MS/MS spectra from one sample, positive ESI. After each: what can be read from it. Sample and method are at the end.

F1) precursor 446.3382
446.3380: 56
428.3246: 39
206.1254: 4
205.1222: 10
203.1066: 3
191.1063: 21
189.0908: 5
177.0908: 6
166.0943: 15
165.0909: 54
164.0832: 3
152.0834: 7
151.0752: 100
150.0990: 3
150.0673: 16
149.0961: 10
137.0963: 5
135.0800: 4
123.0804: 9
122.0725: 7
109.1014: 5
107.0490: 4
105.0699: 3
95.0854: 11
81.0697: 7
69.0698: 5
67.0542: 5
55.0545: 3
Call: Low-mass fragments fit 149.0961 C10H13O+, 137.0963 C9H13O+, 95.0854 C7H11+, 81.0697 C6H9+. No formula scored well. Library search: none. Observed at 8.6 min.

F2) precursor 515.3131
515.3105: 100 precursor
236.7792: 6
166.9111: 6
116.0800: 5
95.0855: 7 C7H11+
93.0700: 8 C7H9+
91.0539: 8 C7H7+
81.0698: 11 C6H9+
73.8964: 6
67.0543: 7 C5H7+
Call: Ion formula probably C29H48KO5+. This ion alone may not settle the call. Observed at 8.6 min.

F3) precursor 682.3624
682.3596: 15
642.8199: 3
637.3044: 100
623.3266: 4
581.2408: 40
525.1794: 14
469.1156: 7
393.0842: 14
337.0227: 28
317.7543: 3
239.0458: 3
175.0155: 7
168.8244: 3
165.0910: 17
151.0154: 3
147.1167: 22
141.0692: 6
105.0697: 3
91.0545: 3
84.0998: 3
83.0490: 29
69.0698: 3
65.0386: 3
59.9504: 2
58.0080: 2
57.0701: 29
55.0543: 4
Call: Mass differences fit C2H7N to 637.3044. Low-mass fragments fit 147.1167 C11H15+, 141.0692 C11H9+, 57.0701 C4H9+. Candidate ion formulas, none certain: C35H56NO10S+ (91% of fragment height). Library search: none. Observed at 8.6 min.

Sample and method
Species: Mus musculus
Acquired on: Q Exactive
Study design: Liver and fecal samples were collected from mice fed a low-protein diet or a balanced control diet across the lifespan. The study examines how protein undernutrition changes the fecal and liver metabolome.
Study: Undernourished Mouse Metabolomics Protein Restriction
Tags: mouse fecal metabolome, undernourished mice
